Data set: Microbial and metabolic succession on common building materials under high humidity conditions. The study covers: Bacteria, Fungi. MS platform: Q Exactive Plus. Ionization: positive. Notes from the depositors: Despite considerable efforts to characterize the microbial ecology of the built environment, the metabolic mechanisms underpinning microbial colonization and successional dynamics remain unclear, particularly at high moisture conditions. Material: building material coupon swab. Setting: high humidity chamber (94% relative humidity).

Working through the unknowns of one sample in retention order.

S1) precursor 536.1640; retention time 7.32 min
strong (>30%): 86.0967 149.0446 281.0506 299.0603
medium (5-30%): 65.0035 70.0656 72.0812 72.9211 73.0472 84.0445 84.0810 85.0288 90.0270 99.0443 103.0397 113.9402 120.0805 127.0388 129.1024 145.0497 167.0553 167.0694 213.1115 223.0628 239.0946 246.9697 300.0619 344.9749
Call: Low-mass fragments fit 149.0446 C5H9O5+, 127.0388 C6H7O3+, 86.0967 C5H12N+, 85.0288 C4H5O2+, 70.0656 C4H8N+.

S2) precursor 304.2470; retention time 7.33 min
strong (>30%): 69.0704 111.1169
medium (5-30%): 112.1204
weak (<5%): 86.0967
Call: Tentatively 2,2,4-Trimethyl-1,3-pentadienol diisobutyrate, CC(C)C(=O)OCC(C)(C)C(OC(=O)C(C)C)C(C)C (C16H30O4, [M+NH4]+). Class: Carboxylic acids and derivatives. (p = 0.65).
Candidates for C16H30O4 [M+NH4]+, with the chance of each: 2,2,4-Trimethyl-1,3-pentadienol diisobutyrate, CC(C)C(=O)OCC(C)(C)C(OC(=O)C(C)C)C(C)C (0.65); (3-butanoyloxy-2,2,4-trimethylpentyl) butanoate, CCCC(=O)OCC(C)(C)C(OC(=O)CCC)C(C)C (0.04); none of these (0.31)

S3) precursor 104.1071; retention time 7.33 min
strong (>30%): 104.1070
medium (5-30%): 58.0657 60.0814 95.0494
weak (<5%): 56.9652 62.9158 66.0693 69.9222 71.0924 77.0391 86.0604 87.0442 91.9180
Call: Best ion formula, uncertain: C5H14NO+. Class: Organonitrogen compounds. (p = 0.73)

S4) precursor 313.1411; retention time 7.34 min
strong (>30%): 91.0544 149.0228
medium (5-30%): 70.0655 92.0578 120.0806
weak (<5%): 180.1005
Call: Ranked ion formulas (unconfirmed): C14H22ClN4O2+, score 0.18. Low-mass fragments fit 120.0806 C8H10N+, 91.0544 C7H7+, 70.0655 C4H8N+.

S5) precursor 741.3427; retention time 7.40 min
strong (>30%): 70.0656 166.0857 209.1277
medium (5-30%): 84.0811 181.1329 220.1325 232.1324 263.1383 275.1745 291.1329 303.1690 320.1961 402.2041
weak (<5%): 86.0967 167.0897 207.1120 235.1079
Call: Low-mass fragments fit 84.0811 C5H10N+, 70.0656 C4H8N+.

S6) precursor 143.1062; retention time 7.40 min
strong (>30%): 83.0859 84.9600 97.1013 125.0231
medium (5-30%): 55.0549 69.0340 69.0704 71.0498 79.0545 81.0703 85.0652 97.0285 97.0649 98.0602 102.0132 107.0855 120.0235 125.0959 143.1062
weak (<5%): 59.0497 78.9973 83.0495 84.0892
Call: C8H15O2+; most likely C8H14O2 as [M+H]+. No structure assigned. (p = 0.79).
Candidates for C8H14O2 [M+H]+, with the chance of each: gamma-Octanolactone, CCCCC1CCC(=O)O1 (0.07); CCCC1CCCC(=O)O1 (0.06); 6-ethyl-4-methyloxan-2-one, CCC1CC(C)CC(=O)O1 (0.04); 5-butan-2-yloxolan-2-one, CCC(C)C1CCC(=O)O1 (0.03); none of these (0.80)

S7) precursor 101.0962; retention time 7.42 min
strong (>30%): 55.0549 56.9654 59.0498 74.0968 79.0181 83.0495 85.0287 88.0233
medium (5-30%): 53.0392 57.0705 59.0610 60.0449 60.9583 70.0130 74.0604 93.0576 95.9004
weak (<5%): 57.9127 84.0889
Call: Precursor loses C3H6 to 59.0498, C2H6O to 55.0549. Low-mass fragments fit 59.0610 C2H7N2+, 59.0498 C3H7O+, 57.0705 C4H9+.

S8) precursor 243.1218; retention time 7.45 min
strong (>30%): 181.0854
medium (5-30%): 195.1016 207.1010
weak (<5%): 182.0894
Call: C12H19O5+; most likely C12H18O5 as [M+H]+. No structure assigned. This scan alone may not settle the call. (p = 0.78)

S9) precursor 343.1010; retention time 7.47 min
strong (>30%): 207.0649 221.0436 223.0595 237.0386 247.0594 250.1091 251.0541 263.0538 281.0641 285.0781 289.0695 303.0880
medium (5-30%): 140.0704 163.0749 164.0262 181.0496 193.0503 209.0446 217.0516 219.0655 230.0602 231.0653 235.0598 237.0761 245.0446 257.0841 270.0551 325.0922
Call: Best ion formula, uncertain: C15H19O9+. (p = 0.81).
Candidates for C15H18O9 [M+H]+, with the chance of each: COc1cc2c(c(OC)c1O)C(=O)OC1C2OC(CO)C(O)C1O (0.14); tris(2-hydroxyethyl) benzene-1,2,4-tricarboxylate, O=C(OCCO)c1ccc(C(=O)OCCO)c(C(=O)OCCO)c1 (0.10); COc1cc2c(c(O)c1OC)C1OC(CO)C(O)C(O)C1OC2=O (0.10); O=C1CCOc2cc(O)c(C3OC(CO)C(O)C(O)C3O)c(O)c21 (0.03); none of these (0.63)

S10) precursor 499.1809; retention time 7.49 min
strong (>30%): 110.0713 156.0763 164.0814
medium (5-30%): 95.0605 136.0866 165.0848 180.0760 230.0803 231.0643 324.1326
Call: Low-mass fragments fit 156.0763 C6H10N3O2+, 136.0866 C7H10N3+, 110.0713 C5H8N3+, 95.0605 C5H7N2+.

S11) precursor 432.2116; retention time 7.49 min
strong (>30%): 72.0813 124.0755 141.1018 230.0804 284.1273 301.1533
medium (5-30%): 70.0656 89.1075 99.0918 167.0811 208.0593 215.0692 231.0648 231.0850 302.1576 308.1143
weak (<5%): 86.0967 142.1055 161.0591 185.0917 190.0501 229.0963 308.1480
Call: Low-mass fragments fit 124.0755 C7H10NO+, 99.0918 C5H11N2+, 89.1075 C4H13N2+, 72.0813 C4H10N+, 70.0656 C4H8N+.

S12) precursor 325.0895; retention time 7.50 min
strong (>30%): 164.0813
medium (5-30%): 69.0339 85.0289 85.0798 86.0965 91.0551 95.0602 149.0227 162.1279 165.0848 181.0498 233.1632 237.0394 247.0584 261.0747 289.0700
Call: Ranked ion formulas (unconfirmed): C9H18N4O7P+, score 0.15. Precursor loses 2 H2O to 289.0700. Low-mass fragments fit 95.0602 C5H7N2+, 86.0965 C5H12N+, 85.0289 C4H5O2+, 69.0339 C4H5O+.

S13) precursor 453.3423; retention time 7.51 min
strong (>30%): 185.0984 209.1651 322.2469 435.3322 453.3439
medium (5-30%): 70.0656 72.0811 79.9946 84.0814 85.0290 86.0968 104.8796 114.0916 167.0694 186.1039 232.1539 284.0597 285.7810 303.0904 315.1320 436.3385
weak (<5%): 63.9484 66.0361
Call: Best ion formula, uncertain: C24H45N4O4+. (p = 0.70)

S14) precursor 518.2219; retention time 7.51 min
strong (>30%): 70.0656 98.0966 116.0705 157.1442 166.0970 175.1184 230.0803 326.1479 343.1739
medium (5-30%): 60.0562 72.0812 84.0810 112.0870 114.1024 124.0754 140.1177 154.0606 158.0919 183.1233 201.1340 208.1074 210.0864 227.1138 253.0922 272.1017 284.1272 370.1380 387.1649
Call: Best ion formula, uncertain: C23H36NO12+. Another ion of the same compound would help confirm this. (p = 0.63)

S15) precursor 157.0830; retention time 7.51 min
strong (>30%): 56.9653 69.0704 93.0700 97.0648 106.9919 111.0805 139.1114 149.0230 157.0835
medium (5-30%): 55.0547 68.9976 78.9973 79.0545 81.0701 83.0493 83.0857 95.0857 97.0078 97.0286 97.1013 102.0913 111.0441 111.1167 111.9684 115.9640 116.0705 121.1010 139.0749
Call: Best ion formula, uncertain: C6H14NaO3+. This scan alone may not settle the call. Some main peaks are unassigned, so the spectrum may be mixed.
